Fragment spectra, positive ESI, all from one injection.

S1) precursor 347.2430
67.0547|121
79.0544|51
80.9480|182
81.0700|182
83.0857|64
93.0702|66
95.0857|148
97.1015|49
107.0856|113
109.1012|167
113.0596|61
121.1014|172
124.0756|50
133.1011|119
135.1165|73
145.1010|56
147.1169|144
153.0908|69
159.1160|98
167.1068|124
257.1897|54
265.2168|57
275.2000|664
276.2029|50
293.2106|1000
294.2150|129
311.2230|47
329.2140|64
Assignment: Likely formula C18H34O6 ([M+H]+, ion C18H35O6+). (p = 0.98). It comes off at 4.3 min.
Annotated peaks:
  m/z 293.2106 C18H29O3+ (3 H2O lost)
  m/z 275.2000 C18H27O2+ (H8O4 lost)
  m/z 265.2168 C17H29O2+ (CH6O4 lost)
  m/z 257.1897 C18H25O+ (H10O5 lost)
  m/z 167.1068 C10H15O2+
  m/z 159.1160 C12H15+
  m/z 153.0908 C9H13O2+
  m/z 147.1169 C11H15+
  m/z 145.1010 C11H13+
  m/z 135.1165 C10H15+
  m/z 133.1011 C10H13+
  m/z 121.1014 C9H13+
  m/z 113.0596 C6H9O2+
  m/z 109.1012 C8H13+
  m/z 107.0856 C8H11+
  m/z 97.1015 C7H13+
  m/z 95.0857 C7H11+
  m/z 93.0702 C7H9+
  m/z 83.0857 C6H11+
  m/z 81.0700 C6H9+
  m/z 79.0544 C6H7+
  m/z 67.0547 C5H7+
Structure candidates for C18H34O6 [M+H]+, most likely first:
  Phloionic acid, O=C(O)CCCCCCCC(O)C(O)CCCCCCCC(=O)O 0.30
  something else 0.70

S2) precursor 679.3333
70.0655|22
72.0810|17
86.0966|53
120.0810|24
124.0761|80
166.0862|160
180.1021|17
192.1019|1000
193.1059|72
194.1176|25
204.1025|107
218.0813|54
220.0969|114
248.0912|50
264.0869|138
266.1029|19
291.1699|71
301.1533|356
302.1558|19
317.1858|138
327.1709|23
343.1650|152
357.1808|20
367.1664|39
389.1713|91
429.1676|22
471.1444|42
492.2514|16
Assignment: By mass alone: 124.0761 C7H10NO+, 86.0966 C5H12N+. It comes off at 4.3 min.

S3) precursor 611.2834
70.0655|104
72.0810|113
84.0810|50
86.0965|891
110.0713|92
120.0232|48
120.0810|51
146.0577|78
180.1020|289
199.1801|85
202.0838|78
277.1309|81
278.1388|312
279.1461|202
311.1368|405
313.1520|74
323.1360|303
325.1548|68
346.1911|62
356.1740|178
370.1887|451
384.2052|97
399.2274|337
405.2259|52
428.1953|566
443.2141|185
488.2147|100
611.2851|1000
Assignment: Likely formula C33H40N4O6 ([M+Na]+, ion C33H40N4NaO6+). This scan alone may not settle the call. (p = 0.85). It comes off at 4.3 min.
Annotated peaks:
  m/z 611.2851 precursor
  m/z 488.2147 C26H31N3NaO5+
  m/z 443.2141 C22H32N2NaO6+
  m/z 399.2274 C23H31N2O4+
  m/z 384.2052 C23H27N3NaO+
  m/z 370.1887 C22H25N3NaO+
  m/z 356.1740 C21H23N3NaO+
  m/z 346.1911 C22H24N3O+
  m/z 325.1548 C19H21N2O3+
  m/z 313.1520 C16H22N2NaO3+
  m/z 311.1368 C16H20N2NaO3+
  m/z 278.1388 C15H20NO4+
  m/z 277.1309 C16H18N2NaO+
  m/z 202.0838 C10H13NNaO2+
  m/z 199.1801 C11H23N2O+
  m/z 180.1020 C10H14NO2+
  m/z 146.0577 C7H9NNaO+
  m/z 120.0810 C8H10N+
  m/z 110.0713 C5H8N3+
  m/z 86.0965 C5H12N+
  m/z 84.0810 C5H10N+
  m/z 72.0810 C4H10N+
  m/z 70.0655 C4H8N+

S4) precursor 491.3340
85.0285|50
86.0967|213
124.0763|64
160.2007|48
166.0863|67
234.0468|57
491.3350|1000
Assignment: By mass alone: 86.0967 C5H12N+, 85.0285 C4H5O2+. It comes off at 4.4 min.

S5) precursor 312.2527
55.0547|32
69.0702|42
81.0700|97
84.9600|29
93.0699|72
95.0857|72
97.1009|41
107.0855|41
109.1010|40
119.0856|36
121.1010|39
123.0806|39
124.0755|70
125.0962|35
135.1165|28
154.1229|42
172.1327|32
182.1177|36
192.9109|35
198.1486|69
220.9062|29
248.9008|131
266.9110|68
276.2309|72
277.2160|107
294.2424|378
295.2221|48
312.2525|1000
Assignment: Tentative composition C18H34NO3+. (p = 0.71). It comes off at 4.4 min.
Annotated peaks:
  m/z 312.2525 precursor
  m/z 294.2424 C18H32NO2+ (H2O lost)
  m/z 277.2160 C18H29O2+ (H2O + NH3 lost)
  m/z 198.1486 C11H20NO2+
  m/z 182.1177 C10H16NO2+
  m/z 172.1327 C9H18NO2+
  m/z 154.1229 C9H16NO+
  m/z 135.1165 C10H15+
  m/z 125.0962 C8H13O+
  m/z 124.0755 C7H10NO+
  m/z 123.0806 C8H11O+
  m/z 121.1010 C9H13+
  m/z 119.0856 C9H11+
  m/z 109.1010 C8H13+
  m/z 107.0855 C8H11+
  m/z 97.1009 C7H13+
  m/z 95.0857 C7H11+
  m/z 93.0699 C7H9+
  m/z 81.0700 C6H9+
  m/z 69.0702 C5H9+
  m/z 55.0547 C4H7+

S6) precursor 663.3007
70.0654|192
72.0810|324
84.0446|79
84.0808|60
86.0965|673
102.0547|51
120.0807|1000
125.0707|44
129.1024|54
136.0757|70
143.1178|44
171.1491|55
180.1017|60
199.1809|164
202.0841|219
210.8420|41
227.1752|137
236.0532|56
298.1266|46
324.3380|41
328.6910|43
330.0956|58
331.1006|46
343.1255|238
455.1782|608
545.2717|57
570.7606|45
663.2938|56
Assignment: By mass alone: 171.1491 C9H19N2O+, 136.0757 C8H10NO+, 129.1024 C6H13N2O+, 120.0807 C8H10N+, 102.0547 C4H8NO2+, 86.0965 C5H12N+, 84.0808 C5H10N+, 84.0446 C4H6NO+, 72.0810 C4H10N+, 70.0654 C4H8N+. It comes off at 4.4 min.

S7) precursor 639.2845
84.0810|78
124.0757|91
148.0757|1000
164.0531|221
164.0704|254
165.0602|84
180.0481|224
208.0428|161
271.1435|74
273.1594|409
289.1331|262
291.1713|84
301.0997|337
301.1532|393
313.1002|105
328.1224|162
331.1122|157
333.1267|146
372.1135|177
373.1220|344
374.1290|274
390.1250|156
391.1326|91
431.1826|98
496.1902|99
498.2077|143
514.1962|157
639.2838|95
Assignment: Tentative composition C33H43N4O7S+. (p = 0.55). It comes off at 4.4 min.
Annotated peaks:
  m/z 639.2838 precursor
  m/z 498.2077 C28H34O6S+•
  m/z 496.1902 C26H30N3O5S+
  m/z 391.1326 C19H23N2O5S+
  m/z 390.1250 C19H22N2O5S+•
  m/z 374.1290 C19H22N2O4S+•
  m/z 373.1220 C19H21N2O4S+
  m/z 372.1135 C19H20N2O4S+•
  m/z 328.1224 C15H22NO5S+
  m/z 301.1532 C9H25N4O5S+
  m/z 301.0997 C16H17N2O2S+
  m/z 291.1713 C16H23N2O3+
  m/z 273.1594 C16H21N2O2+
  m/z 208.0428 C10H10NO2S+
  m/z 180.0481 C9H10NOS+
  m/z 164.0704 C9H10NO2+
  m/z 164.0531 C9H10NS+
  m/z 148.0757 C9H10NO+
  m/z 124.0757 C7H10NO+
  m/z 84.0810 C5H10N+

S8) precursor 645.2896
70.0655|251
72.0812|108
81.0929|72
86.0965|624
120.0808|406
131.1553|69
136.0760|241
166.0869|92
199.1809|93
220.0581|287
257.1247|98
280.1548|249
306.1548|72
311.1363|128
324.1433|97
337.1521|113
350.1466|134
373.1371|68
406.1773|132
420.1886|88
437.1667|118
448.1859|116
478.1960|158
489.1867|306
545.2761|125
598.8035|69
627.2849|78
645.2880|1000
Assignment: Likely formula C33H42N4O8 ([M+Na]+, ion C33H42N4NaO8+). This ion alone may not settle the call. (p = 0.89). It comes off at 4.4 min.
Annotated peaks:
  m/z 645.2880 precursor
  m/z 545.2761 C31H37N4O5+
  m/z 420.1886 C22H27N3NaO4+
  m/z 373.1371 C17H22N2NaO6+
  m/z 350.1466 C18H21N3NaO3+
  m/z 337.1521 C18H22N2NaO3+
  m/z 324.1433 C16H22NO6+
  m/z 311.1363 C16H20N2NaO3+
  m/z 306.1548 C13H24NO7+
  m/z 280.1548 C15H22NO4+
  m/z 257.1247 C10H17N4O4+
  m/z 220.0581 C9H11NNaO4+
  m/z 199.1809 C11H23N2O+
  m/z 166.0869 C9H12NO2+
  m/z 136.0760 C8H10NO+
  m/z 131.1553 C7H19N2+
  m/z 120.0808 C8H10N+
  m/z 86.0965 C5H12N+
  m/z 72.0812 C4H10N+
  m/z 70.0655 C4H8N+

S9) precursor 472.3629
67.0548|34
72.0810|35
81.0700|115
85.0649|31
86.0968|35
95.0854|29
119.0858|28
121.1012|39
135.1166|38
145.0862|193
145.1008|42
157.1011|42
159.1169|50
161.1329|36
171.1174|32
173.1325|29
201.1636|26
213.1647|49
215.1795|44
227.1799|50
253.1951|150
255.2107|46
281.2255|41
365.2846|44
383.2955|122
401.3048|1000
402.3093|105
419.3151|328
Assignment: Likely formula C26H46O6 ([M+NH4]+, ion C26H50NO6+). Class: Steroids and steroid derivatives. (p = 0.87). It comes off at 4.4 min.
Annotated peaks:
  m/z 419.3151 C26H43O4+ (2 H2O + NH3 lost)
  m/z 401.3048 C26H41O3+ (H9NO3 lost)
  m/z 383.2955 C26H39O2+ (H11NO4 lost)
  m/z 255.2107 C19H27+
  m/z 253.1951 C19H25+
  m/z 227.1799 C17H23+
  m/z 215.1795 C16H23+
  m/z 213.1647 C16H21+
  m/z 159.1169 C12H15+
  m/z 157.1011 C12H13+
  m/z 145.1008 C11H13+
  m/z 145.0862 C7H13O3+
  m/z 81.0700 C6H9+
Structure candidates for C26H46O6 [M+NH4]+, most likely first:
  27-Norcholestanehexol, CC(CCC(O)C(O)CO)C1CCC2C3C(O)CC4CC(O)CCC4(C)C3CC(O)C12C 0.44
  something else 0.56

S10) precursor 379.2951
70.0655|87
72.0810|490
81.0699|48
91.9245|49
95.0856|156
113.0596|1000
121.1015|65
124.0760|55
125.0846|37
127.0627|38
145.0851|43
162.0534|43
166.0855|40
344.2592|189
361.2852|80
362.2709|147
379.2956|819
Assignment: Likely formula C22H38N2O3 ([M+H]+, ion C22H39N2O3+). This scan alone may not settle the call. (p = 0.78). It comes off at 4.5 min.
Annotated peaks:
  m/z 379.2956 precursor
  m/z 361.2852 C22H37N2O2+ (H2O lost)
  m/z 344.2592 C22H34NO2+ (H2O + NH3 lost)
  m/z 166.0855 C9H12NO2+
  m/z 145.0851 C7H13O3+
  m/z 124.0760 C7H10NO+
  m/z 121.1015 C9H13+
  m/z 113.0596 C6H9O2+
  m/z 95.0856 C7H11+
  m/z 81.0699 C6H9+
  m/z 72.0810 C4H10N+
  m/z 70.0655 C4H8N+

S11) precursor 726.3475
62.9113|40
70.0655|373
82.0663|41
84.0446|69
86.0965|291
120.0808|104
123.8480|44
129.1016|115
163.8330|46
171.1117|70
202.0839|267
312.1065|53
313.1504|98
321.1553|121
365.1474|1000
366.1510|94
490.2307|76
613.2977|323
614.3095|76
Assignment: By mass alone: 120.0808 C8H10N+, 86.0965 C5H12N+, 84.0446 C4H6NO+, 70.0655 C4H8N+. It comes off at 4.5 min.

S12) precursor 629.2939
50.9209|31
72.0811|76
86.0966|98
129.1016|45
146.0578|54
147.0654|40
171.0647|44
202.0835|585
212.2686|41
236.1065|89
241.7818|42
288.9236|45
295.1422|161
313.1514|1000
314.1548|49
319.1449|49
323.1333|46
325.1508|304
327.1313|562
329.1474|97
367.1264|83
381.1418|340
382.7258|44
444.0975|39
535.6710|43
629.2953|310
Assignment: Likely formula C33H42N4O7 ([M+Na]+, ion C33H42N4NaO7+). Class: Tetrapyrroles and derivatives. (p = 0.77). It comes off at 4.5 min.
Annotated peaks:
  m/z 629.2953 precursor
  m/z 367.1264 C18H20N2NaO5+
  m/z 329.1474 C16H22N2NaO4+
  m/z 327.1313 C16H20N2NaO4+
  m/z 325.1508 C14H21N4O5+
  m/z 323.1333 C12H20N4NaO5+
  m/z 295.1422 C16H20N2NaO2+
  m/z 236.1065 C16H14NO+
  m/z 202.0835 C10H13NNaO2+
  m/z 146.0578 C7H9NNaO+
  m/z 129.1016 C6H13N2O+
  m/z 86.0966 C5H12N+
  m/z 72.0811 C4H10N+

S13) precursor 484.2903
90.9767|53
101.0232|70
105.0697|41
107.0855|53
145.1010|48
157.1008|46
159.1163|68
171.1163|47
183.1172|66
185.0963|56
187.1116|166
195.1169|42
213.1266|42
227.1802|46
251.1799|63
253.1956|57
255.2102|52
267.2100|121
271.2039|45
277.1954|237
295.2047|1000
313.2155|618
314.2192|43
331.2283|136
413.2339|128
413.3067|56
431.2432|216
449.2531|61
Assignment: Likely formula C25H38O8 ([M+NH4]+, ion C25H42NO8+). Much of the strong signal is not assigned to this ion. It comes off at 4.5 min.

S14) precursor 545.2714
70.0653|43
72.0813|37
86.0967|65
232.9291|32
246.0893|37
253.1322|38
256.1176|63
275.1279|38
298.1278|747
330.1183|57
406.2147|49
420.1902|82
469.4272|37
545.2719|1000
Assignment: By mass alone: 86.0967 C5H12N+, 70.0653 C4H8N+. It comes off at 4.5 min.

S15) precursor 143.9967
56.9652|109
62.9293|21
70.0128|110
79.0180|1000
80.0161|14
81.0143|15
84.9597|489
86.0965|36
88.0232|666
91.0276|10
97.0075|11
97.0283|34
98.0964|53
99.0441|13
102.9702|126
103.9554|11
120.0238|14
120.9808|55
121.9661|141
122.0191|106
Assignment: By mass alone: 79.0180 C5H3O+. It comes off at 4.5 min.

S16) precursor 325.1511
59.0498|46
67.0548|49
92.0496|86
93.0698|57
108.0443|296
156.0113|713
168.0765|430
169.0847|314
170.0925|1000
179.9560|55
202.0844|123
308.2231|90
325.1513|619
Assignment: Tentative composition C17H22N2NaO3+. This scan alone may not settle the call. It comes off at 4.6 min.

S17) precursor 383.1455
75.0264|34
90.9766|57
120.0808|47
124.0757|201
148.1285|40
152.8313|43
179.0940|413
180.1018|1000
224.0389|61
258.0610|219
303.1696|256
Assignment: Candidate ion formulas, none certain: C18H27N2O3S2+ (79% of fragment height). By mass alone: 124.0757 C7H10NO+. It comes off at 4.6 min.

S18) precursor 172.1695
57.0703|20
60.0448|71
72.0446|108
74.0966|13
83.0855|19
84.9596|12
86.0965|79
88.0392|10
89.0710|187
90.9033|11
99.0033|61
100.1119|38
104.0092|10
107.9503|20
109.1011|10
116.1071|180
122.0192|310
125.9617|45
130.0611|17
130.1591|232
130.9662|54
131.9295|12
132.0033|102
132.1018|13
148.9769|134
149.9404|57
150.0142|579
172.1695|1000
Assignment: Likely formula C10H21NO ([M+H]+, ion C10H22NO+). It comes off at 4.7 min.

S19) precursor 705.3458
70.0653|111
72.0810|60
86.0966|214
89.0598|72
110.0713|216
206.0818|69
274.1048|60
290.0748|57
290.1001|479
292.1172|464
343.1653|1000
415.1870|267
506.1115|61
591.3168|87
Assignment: By mass alone: 110.0713 C5H8N3+, 89.0598 C4H9O2+, 86.0966 C5H12N+, 72.0810 C4H10N+, 70.0653 C4H8N+. It comes off at 4.7 min.

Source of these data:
Source: Homo sapiens
MS platform: Q Exactive
Preparation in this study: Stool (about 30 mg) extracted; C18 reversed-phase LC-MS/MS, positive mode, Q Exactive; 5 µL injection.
This injection: clinical group: inflammatory bowel disease; material: feces; method: C18 reversed-phase, positive mode, Q Exactive
Project: SEED - Hyperbaric
